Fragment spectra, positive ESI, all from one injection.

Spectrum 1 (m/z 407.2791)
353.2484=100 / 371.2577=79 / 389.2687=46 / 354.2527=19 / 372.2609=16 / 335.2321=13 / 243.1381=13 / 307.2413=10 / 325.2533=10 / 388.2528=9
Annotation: [M+H]+ of C24H38O5; best candidate, uncertain: 3-alpha-7-beta-12-keto, CC(CCC(=O)O)C1CCC2C3C(O)CC4CC(O)CCC4(C)C3CC(=O)C12C. It comes off at 227 s.
Peaks: 389.2687: C24H37O4+; 371.2577: C24H35O3+; 353.2484: C24H33O2+; 325.2533: C23H33O+; 307.2413: C23H31+
Chance of each structure for C24H38O5 [M+H]+: 3-alpha-7-beta-12-keto, CC(CCC(=O)O)C1CCC2C3C(O)CC4CC(O)CCC4(C)C3CC(=O)C12C: 56%; 3alpha,12beta-Dihydroxy-11-oxo-5beta-cholan-24-oic Acid, CC(CCC(=O)O)C1CCC2C3CCC4CC(O)CCC4(C)C3C(=O)C(O)C12C: 5%; CC(CCC(=O)O)C1CC(=O)C2C3CCC4CC(O)CCC4(C)C3CC(O)C12C: 4%; something else: 35%

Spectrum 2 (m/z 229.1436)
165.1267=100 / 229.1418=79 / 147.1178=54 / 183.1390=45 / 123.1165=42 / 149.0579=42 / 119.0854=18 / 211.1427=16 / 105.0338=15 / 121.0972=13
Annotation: The ion is C12H21O4+. It comes off at 227 s.

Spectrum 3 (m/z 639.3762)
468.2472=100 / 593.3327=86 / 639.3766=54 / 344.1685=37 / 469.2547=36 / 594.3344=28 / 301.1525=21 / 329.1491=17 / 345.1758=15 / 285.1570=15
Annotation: Likely formula C35H50N4O7 ([M+H]+, ion C35H51N4O7+). It comes off at 228 s.
Peaks: 639.3766: C35H51N4O7+ precursor; 593.3327: C33H45N4O6+; 469.2547: C26H35N3O5+•; 468.2472: C26H34N3O5+; 345.1758: C14H25N4O6+; 329.1491: C18H21N2O4+; 301.1525: C14H23NO6+•; 285.1570: C14H23NO5+•

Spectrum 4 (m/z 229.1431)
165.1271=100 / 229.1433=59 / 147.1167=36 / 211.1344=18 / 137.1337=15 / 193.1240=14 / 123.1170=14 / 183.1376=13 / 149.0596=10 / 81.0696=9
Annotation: A weak lead: FA 12:2;O2, C12H20O4, [M+H]+. It comes off at 229 s.
Peaks: 229.1433: C12H21O4+ precursor; 183.1376: C11H19O2+; 165.1271: C11H17O+; 149.0596: C9H9O2+; 147.1167: C11H15+; 123.1170: C9H15+; 81.0696: C6H9+

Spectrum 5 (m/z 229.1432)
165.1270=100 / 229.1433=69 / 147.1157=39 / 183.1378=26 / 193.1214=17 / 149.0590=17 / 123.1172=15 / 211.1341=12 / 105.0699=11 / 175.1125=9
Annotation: A weak lead: FA 12:2;O2, C12H20O4, [M+H]+. It comes off at 230 s.
Peaks: 229.1433: C12H21O4+ precursor; 193.1214: C12H17O2+; 183.1378: C11H19O2+; 175.1125: C12H15O+; 165.1270: C11H17O+; 149.0590: C9H9O2+; 147.1157: C11H15+; 123.1172: C9H15+; 105.0699: C8H9+

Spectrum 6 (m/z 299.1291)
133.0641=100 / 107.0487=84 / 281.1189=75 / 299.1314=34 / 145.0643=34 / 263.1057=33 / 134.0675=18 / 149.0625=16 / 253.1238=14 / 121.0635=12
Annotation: Tentatively Enterolactone, O=C1OCC(Cc2cccc(O)c2)C1Cc1cccc(O)c1 or a related isomer (C18H18O4, [M+H]+). A better scan would help confirm this. It comes off at 231 s.
Peaks: 263.1057: C18H15O2+; 145.0643: C10H9O+; 133.0641: C9H9O+; 107.0487: C7H7O+
Chance of each structure for C18H18O4 [M+H]+: Enterolactone, O=C1OCC(Cc2cccc(O)c2)C1Cc1cccc(O)c1: 29%; 3,4-bis[(4-hydroxyphenyl)methyl]oxolan-2-one, O=C1OCC(Cc2ccc(O)cc2)C1Cc1ccc(O)cc1: 7%; something else: 64%

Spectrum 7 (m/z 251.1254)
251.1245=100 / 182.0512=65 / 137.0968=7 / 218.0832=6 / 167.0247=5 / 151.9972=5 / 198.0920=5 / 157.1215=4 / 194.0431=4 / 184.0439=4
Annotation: Best ion formula, uncertain: C12H20NaO4+. A better scan would help confirm this. It comes off at 231 s.

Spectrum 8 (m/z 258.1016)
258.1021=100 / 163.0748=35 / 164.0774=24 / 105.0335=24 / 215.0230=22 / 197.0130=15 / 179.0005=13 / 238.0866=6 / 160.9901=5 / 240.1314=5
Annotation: Likely calcium adduct ion: CaC10H20NO4+. It comes off at 234 s.

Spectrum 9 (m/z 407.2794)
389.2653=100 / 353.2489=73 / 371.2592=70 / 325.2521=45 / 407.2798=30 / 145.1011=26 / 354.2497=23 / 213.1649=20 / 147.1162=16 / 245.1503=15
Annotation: The ion is C24H39O5+. A better scan would help confirm this. It comes off at 238 s.

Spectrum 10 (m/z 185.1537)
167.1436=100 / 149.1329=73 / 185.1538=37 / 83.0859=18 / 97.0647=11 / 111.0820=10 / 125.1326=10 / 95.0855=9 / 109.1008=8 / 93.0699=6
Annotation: [M+H]+ of C11H20O2; probably delta-Undecalactone, CCCCCCC1CCCC(=O)O1 or a near isomer. Likely class: Lactones. It comes off at 242 s.
Peaks: 185.1538: C11H21O2+ precursor; 167.1436: C11H19O+; 149.1329: C11H17+; 125.1326: C9H17+; 109.1008: C8H13+; 97.0647: C6H9O+; 95.0855: C7H11+; 93.0699: C7H9+; 83.0859: C6H11+
Chance of each structure: delta-Undecalactone, CCCCCCC1CCCC(=O)O1 as [M+H]+: 12%; 3S-hydroxy-undecanoic acid, CCCCCCCCC(O)CC(=O)O as [M+H-H2O]+: 5%; gamma-Undecalactone, CCCCCCCC1CCC(=O)O1 as [M+H]+: 5%; CCCCCCC1(C)CCC(=O)O1 as [M+H]+: 4%; something else: 74%

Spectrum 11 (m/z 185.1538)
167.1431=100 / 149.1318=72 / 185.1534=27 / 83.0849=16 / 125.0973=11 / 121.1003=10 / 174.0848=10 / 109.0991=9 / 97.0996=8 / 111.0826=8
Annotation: [M+H]+ of C11H20O2; probably delta-Undecalactone, CCCCCCC1CCCC(=O)O1 or a near isomer. Likely class: Lactones. A better scan would help confirm this. It comes off at 242 s.
Peaks: 185.1534: C11H21O2+ precursor; 167.1431: C11H19O+; 149.1318: C11H17+; 121.1003: C9H13+; 83.0849: C6H11+
Chance of each structure for C11H20O2 [M+H]+: delta-Undecalactone, CCCCCCC1CCCC(=O)O1: 35%; CCCCCCC1(C)CCC(=O)O1: 6%; something else: 59%

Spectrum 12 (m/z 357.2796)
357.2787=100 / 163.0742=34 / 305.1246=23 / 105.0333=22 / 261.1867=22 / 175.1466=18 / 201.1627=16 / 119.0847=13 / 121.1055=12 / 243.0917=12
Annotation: The ion is C24H37O2+. A better scan would help confirm this. It comes off at 244 s.

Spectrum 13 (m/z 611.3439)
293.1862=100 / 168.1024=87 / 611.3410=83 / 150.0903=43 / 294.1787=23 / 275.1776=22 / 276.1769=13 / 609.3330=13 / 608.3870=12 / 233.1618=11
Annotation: Likely formula C33H46N4O7 ([M+H]+, ion C33H47N4O7+). Likely class: Tetrapyrroles and derivatives. A better scan would help confirm this. It comes off at 246 s.
Peaks: 611.3410: C33H47N4O7+ precursor; 293.1862: C16H25N2O3+; 168.1024: C9H14NO2+

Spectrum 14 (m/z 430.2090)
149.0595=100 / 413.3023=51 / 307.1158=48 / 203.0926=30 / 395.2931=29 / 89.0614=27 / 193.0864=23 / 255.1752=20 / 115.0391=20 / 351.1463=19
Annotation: Best ion formula, uncertain: C20H32NO9+. A better scan would help confirm this. It comes off at 246 s.

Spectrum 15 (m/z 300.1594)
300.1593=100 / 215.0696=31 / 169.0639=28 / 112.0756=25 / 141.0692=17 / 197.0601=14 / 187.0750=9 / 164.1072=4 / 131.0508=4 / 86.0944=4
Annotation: [M+H]+ of C18H21NO3; best candidate, uncertain: O=C(C=CC=CC=Cc1ccc(O)c(O)c1)N1CCCCC1. It comes off at 247 s.
Peaks: 300.1593: C18H22NO3+ precursor; 215.0696: C13H11O3+; 197.0601: C13H9O2+; 187.0750: C12H11O2+; 169.0639: C12H9O+; 164.1072: C10H14NO+; 141.0692: C11H9+; 112.0756: C6H10NO+
Chance of each structure for C18H21NO3 [M+H]+: O=C(C=CC=CC=Cc1ccc(O)c(O)c1)N1CCCCC1: 54%; something else: 46%

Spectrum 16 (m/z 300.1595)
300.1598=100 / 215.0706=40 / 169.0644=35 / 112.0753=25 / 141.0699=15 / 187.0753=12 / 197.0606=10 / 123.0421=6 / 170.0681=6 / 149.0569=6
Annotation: [M+H]+ of C18H21NO3; best candidate, uncertain: O=C(C=CC=CC=Cc1ccc(O)c(O)c1)N1CCCCC1. It comes off at 248 s.
Peaks: 300.1598: C18H22NO3+ precursor; 215.0706: C13H11O3+; 187.0753: C12H11O2+; 169.0644: C12H9O+; 141.0699: C11H9+; 112.0753: C6H10NO+
Chance of each structure for C18H21NO3 [M+H]+: O=C(C=CC=CC=Cc1ccc(O)c(O)c1)N1CCCCC1: 65%; something else: 35%

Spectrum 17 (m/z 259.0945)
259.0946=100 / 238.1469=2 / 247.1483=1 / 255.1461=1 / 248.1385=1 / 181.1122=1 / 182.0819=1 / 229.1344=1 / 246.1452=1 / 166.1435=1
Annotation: Best ion formula, uncertain: C13H16NaO4+. A better scan would help confirm this. It comes off at 248 s.

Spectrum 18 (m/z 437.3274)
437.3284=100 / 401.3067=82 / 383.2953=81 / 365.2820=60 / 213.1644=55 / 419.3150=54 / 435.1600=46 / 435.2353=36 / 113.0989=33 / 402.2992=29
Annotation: The ion is C26H45O5+. A better scan would help confirm this. It comes off at 249 s.

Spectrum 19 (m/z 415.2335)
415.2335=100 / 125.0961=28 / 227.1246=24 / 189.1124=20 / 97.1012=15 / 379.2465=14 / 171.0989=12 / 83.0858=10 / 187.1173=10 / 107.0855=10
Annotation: Best ion formula, uncertain: C21H35O8+. A better scan would help confirm this. It comes off at 249 s.

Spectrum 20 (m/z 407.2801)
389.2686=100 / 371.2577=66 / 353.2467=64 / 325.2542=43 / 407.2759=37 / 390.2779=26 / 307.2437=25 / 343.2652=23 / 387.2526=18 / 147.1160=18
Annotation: Likely formula C24H38O5 ([M+H]+, ion C24H39O5+). It comes off at 250 s.
Peaks: 407.2759: C24H39O5+ precursor; 390.2779: C24H38O4+•; 389.2686: C24H37O4+; 371.2577: C24H35O3+; 353.2467: C24H33O2+; 147.1160: C11H15+
Chance of each structure for C24H38O5 [M+H]+: 3alpha,12beta-Dihydroxy-11-oxo-5beta-cholan-24-oic Acid, CC(CCC(=O)O)C1CCC2C3CCC4CC(O)CCC4(C)C3C(=O)C(O)C12C: 4%; 3-alpha-7-beta-12-keto, CC(CCC(=O)O)C1CCC2C3C(O)CC4CC(O)CCC4(C)C3CC(=O)C12C: 4%; CC1CC(=O)C(C)(CCC(=O)O)C2CCC3(C)C(C(C)CCC(=O)O)CCC3C12: 4%; something else: 88%

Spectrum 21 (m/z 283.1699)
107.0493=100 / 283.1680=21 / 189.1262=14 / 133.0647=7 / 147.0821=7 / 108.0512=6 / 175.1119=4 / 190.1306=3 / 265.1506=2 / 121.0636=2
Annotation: Likely formula C19H22O2 ([M+H]+, ion C19H23O2+). A better scan would help confirm this. It comes off at 251 s.
Peaks: 283.1680: C19H23O2+ precursor; 133.0647: C9H9O+; 107.0493: C7H7O+

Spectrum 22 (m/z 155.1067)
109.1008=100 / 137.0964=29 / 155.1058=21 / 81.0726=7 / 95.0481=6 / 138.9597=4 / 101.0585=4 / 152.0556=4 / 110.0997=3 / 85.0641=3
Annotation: Likely formula C9H14O2 ([M+H]+, ion C9H15O2+). A better scan would help confirm this. It comes off at 252 s.
Peaks: 155.1058: C9H15O2+ precursor; 137.0964: C9H13O+; 109.1008: C8H13+; 95.0481: C6H7O+
Chance of each structure for C9H14O2 [M+H]+: 4-methyl-2-propan-2-yl-2,3-dihydropyran-6-one, CC1=CC(=O)OC(C(C)C)C1: 34%; 2-nonen-4-olide, CCCCCC1C=CC(=O)O1: 14%; 2-butan-2-yl-2,3-dihydropyran-6-one, CCC(C)C1CC=CC(=O)O1: 3%; 2-butyl-3-methyl-2H-furan-5-one, CCCCC1OC(=O)C=C1C: 3%; 2-(3-methylcyclohexen-1-yl)acetic acid, CC1C=C(CC(=O)O)CCC1: 3%; something else: 43%

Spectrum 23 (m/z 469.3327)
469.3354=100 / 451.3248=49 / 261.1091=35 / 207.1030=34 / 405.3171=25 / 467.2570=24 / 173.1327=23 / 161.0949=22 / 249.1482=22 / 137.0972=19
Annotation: Mass differences fit CH2O2 + H2O to 405.3171. Low-mass fragments fit 173.1327 C13H17+. No confident formula. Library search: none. It comes off at 253 s.

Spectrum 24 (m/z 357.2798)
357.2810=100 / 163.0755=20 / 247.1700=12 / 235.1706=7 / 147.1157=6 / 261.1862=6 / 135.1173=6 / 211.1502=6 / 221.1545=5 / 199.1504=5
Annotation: Low-mass fragments fit 135.1173 C10H15+. No confident formula. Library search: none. It comes off at 254 s.

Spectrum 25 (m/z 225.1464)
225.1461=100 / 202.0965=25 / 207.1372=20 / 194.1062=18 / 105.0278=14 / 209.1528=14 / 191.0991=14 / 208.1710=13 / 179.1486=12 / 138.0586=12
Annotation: No confident formula. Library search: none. It comes off at 256 s.

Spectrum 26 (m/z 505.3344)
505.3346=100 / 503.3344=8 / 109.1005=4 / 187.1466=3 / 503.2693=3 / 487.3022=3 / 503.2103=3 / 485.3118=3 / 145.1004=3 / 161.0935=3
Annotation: Best ion formula, uncertain: C24H50NaO9+. Another ion of the same compound would help confirm this. It comes off at 257 s.

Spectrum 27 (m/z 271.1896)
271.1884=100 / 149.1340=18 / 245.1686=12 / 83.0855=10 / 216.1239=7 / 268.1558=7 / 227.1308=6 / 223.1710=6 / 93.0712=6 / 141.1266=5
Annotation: Low-mass fragments fit 83.0855 C6H11+. No confident formula. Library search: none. It comes off at 257 s.

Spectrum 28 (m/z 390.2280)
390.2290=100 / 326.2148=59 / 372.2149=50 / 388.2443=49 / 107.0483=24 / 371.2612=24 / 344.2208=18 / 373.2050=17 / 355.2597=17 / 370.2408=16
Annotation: Best ion formula, uncertain: C22H32NO5+. Much of the strong signal is not assigned to this ion. It comes off at 258 s.

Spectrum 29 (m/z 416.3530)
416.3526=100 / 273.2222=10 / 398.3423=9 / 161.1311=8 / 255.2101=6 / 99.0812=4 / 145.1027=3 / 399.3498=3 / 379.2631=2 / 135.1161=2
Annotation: [M+H]+ of C27H45NO2; best candidate, uncertain: Tomatidine, CC1CCC2(NC1)OC1CC3C4CCC5CC(O)CCC5(C)C4CCC3(C)C1C2C. It comes off at 259 s.

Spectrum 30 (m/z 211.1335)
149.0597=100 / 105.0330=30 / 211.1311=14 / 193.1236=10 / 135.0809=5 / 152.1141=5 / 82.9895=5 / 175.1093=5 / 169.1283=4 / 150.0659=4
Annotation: Likely formula C12H18O3 ([M+H]+, ion C12H19O3+). A better scan would help confirm this. It comes off at 259 s.
Peaks: 211.1311: C12H19O3+ precursor; 149.0597: C9H9O2+; 135.0809: C9H11O+; 105.0330: C7H5O+

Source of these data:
Organism or sample type: Homo sapiens
Mass spectrometer: maXis
Study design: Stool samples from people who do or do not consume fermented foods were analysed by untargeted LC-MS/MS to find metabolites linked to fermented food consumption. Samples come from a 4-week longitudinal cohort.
This injection: material: feces
Study: Danone fermentation study
MassIVE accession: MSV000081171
